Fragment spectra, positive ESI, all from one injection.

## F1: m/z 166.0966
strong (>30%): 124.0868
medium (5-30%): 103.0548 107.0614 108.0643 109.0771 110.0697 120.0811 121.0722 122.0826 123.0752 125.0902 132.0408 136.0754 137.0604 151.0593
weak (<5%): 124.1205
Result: Likely formula C8H11N3O ([M+H]+, ion C8H12N3O+). This scan alone may not settle the call. Estimated probability 0.84. RT = 586 s.
Peak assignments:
  124.0868 C6H10N3+ loss of C2H2O

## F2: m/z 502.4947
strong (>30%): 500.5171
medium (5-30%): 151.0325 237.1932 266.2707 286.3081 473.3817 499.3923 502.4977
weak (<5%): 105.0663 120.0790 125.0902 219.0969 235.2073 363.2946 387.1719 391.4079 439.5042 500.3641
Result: Tentative composition C32H65NNaO+. Another ion of the same compound would help confirm this. Much of the strong signal is not assigned to this ion. RT = 625 s

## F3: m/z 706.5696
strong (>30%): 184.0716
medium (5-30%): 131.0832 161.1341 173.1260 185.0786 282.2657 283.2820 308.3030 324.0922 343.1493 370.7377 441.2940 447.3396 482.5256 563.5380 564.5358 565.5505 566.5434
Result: Tentative composition C39H81NO7P+. Likely class: Glycerophospholipids. Estimated probability 0.61. RT = 528 s.
Peak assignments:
  441.2940 C21H46O7P+
  482.5256 C32H68NO+
  563.5380 C37H71O3+
  564.5358 C36H70NO3+
  565.5505 C37H73O3+

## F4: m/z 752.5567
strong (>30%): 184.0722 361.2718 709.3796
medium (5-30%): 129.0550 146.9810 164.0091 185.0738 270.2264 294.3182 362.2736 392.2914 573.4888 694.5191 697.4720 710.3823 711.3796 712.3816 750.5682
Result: Tentative composition C43H79NO7P+. Likely class: Glycerophospholipids. Estimated probability 0.74. RT = 553 s.
Peak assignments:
  129.0550 C6H9O3+
  164.0091 C4H7NO4P+
  361.2718 C23H37O3+
  694.5191 C40H73NO6P+ loss of C3H6O

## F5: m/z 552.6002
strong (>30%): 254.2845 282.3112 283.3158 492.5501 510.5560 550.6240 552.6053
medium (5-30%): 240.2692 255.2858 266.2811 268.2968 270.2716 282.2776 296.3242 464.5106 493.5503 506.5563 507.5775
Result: Neutral losses: C3H6 to 510.5560, CH3NO to 507.5775. No formula scored well. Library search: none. RT = 631 s

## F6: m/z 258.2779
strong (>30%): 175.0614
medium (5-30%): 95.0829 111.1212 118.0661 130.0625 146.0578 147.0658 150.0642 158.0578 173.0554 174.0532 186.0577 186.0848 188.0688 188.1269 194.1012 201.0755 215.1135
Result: No formula scored well. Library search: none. RT = 546 s

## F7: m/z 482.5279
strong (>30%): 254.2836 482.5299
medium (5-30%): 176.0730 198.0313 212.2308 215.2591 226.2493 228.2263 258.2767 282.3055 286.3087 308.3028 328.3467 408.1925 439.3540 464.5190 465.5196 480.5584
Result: Ion formula C32H68NO+; adduct and structure open. This scan alone may not settle the call. RT = 577 s

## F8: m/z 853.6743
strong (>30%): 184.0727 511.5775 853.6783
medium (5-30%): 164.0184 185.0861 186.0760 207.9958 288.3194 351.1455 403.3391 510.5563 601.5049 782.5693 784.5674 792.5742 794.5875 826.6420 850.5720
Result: Tentative composition C49H94N2O7P+. RT = 588 s

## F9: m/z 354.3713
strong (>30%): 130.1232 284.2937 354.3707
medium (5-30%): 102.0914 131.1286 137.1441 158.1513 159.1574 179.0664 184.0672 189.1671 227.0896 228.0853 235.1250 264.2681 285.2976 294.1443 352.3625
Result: Tentative composition C23H48NO+. Much of the strong signal is not assigned to this ion. RT = 591 s

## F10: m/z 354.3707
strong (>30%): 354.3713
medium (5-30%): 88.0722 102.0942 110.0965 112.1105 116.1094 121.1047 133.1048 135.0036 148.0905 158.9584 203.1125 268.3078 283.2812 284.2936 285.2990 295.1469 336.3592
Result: Tentative composition C23H48NO+. RT = 640 s

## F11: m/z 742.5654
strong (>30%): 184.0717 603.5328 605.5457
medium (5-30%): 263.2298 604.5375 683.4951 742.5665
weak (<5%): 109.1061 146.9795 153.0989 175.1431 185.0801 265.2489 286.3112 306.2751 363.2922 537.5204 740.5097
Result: Tentatively the lipid PC O-34:3 (C42H80NO7P, [M+H]+). This scan alone may not settle the call. Estimated probability 0.68. RT = 577 s.
Peak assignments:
  185.0801 C9H13O4+
  286.3112 C18H40NO+
  603.5328 C39H71O4+
  605.5457 C39H73O4+
  683.4951 C39H72O7P+ loss of C3H9N
  742.5665 C42H81NO7P+ (precursor)

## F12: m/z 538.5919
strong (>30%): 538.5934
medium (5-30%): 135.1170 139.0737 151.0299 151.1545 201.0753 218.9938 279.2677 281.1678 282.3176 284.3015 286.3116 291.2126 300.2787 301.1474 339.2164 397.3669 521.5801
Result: Tentative composition C36H76NO+. This scan alone may not settle the call. RT = 518 s

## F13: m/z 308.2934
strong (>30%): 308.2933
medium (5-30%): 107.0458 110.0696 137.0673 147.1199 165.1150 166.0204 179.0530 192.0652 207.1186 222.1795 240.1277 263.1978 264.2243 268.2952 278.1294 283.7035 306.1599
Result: Tentative composition C20H38NO+. This scan alone may not settle the call. Much of the strong signal is not assigned to this ion. RT = 613 s

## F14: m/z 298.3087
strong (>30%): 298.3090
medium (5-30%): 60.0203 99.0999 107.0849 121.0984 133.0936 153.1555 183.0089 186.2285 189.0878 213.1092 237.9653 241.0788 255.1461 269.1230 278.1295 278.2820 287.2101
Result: Tentative composition C19H40NO+. RT = 581 s

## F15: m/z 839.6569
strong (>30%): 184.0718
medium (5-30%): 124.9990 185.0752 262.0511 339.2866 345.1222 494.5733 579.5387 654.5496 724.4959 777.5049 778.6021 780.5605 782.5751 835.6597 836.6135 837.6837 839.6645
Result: Probably PC O-40:5, C48H88NO7P, as [M+NH4]+. Estimated probability 0.74. RT = 545 s.
Peak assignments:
  124.9990 C2H6O4P+
  339.2866 C21H39O3+
  839.6645 C48H92N2O7P+ (precursor)

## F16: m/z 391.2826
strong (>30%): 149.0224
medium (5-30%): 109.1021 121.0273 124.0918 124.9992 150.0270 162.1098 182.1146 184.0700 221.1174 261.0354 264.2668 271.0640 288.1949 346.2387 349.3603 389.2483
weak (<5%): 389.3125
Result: Tentatively Dioctyl Phthalate, CCCCCCCCOC(=O)c1ccccc1C(=O)OCCCCCCCC or a related isomer (C24H38O4, [M+H]+). Likely class: Benzene and substituted derivatives. Estimated probability 0.52. RT = 567 s.
Ranked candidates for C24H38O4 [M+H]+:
  0.07 2-O-octan-3-yl 1-O-octyl benzene-1,2-dicarboxylate, CCCCCCCCOC(=O)c1ccccc1C(=O)OC(CC)CCCCC
  0.06 Dioctyl Phthalate, CCCCCCCCOC(=O)c1ccccc1C(=O)OCCCCCCCC
  0.05 2-hexadecoxycarbonylbenzoic acid, CCCCCCCCCCCCCCCCOC(=O)c1ccccc1C(=O)O
  0.82 none of these
Peak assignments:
  121.0273 C7H5O2+
  149.0224 C8H5O3+
  221.1174 C13H17O3+

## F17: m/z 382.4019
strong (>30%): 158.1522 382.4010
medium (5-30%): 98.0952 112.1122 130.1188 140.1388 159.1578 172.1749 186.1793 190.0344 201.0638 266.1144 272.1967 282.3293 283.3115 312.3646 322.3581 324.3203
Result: Tentative composition C25H52NO+. Estimated probability 0.77. RT = 641 s.
Peak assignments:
  98.0952 C6H12N+
  112.1122 C7H14N+
  158.1522 C9H20NO+
  382.4010 C25H52NO+ (precursor)

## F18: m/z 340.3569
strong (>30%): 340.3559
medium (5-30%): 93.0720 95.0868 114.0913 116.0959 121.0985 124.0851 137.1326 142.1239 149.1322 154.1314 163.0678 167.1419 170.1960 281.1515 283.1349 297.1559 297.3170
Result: Tentative composition C22H46NO+. This scan alone may not settle the call. RT = 573 s

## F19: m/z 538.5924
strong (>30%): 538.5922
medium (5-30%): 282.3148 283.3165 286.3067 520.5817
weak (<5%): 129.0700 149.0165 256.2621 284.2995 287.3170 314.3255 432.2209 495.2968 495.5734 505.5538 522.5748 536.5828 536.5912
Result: Tentative composition C36H76NO+. This scan alone may not settle the call. Estimated probability 0.64. RT = 573 s.
Ranked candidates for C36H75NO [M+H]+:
  0.10 N,N-dioctadecylhydroxylamine, CCCCCCCCCCCCCCCCCCN(O)CCCCCCCCCCCCCCCCCC
  0.05 36-aminohexatriacontan-1-ol, NCCCCCCCCCCCCCCCCCCCCCCCCCCCCCCCCCCCCO
  0.03 18-(octadecylamino)octadecan-7-ol, CCCCCCCCCCCCCCCCCCNCCCCCCCCCCCC(O)CCCCCC
  0.03 N,N-didodecyldodecan-1-amine oxide, CCCCCCCCCCCC[N+]([O-])(CCCCCCCCCCCC)CCCCCCCCCCCC
  0.79 none of these
Peak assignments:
  256.2621 C16H34NO+
  282.3148 C19H40N+
  520.5817 C36H74N+ loss of H2O
  538.5922 C36H76NO+ (precursor)

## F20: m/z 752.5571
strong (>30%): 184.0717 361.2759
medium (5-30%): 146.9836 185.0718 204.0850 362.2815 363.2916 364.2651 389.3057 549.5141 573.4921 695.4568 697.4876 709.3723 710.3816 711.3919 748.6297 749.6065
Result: Tentative composition C43H79NO7P+. RT = 522 s.
Peak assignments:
  146.9836 C4H4O4P+
  361.2759 C26H35N+•
  363.2916 C26H37N+•

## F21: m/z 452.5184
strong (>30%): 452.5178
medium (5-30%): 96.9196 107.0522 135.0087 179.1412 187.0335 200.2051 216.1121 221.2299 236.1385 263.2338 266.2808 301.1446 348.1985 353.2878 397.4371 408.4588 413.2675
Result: Tentative composition C31H66N+. This scan alone may not settle the call. RT = 616 s

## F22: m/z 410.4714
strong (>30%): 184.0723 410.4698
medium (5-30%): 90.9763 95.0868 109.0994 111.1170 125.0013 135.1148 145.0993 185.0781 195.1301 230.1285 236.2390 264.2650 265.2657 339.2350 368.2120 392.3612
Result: Fragments with one fitting formula: 111.1170 C8H15+. No formula scored well. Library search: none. RT = 561 s

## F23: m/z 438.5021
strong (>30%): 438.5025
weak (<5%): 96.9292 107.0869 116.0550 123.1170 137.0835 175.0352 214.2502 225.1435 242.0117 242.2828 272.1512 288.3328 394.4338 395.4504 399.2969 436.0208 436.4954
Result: Tentative composition C30H64N+. This scan alone may not settle the call. RT = 596 s

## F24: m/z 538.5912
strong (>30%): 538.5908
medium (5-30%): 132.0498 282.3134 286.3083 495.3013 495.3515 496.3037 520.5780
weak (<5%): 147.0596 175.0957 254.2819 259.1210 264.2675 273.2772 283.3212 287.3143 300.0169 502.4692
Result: Tentative composition C36H76NO+. This scan alone may not settle the call. RT = 551 s

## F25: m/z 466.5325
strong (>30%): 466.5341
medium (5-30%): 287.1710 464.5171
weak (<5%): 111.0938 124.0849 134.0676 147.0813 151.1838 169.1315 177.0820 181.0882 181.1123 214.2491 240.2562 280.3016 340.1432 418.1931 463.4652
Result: Tentative composition C32H68N+. RT = 648 s

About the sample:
Mass spectrometer: maXis
This injection: run type: blank
Study: WinCF pH Experiment Dec 2015
Tags: Cystic Fibrosis
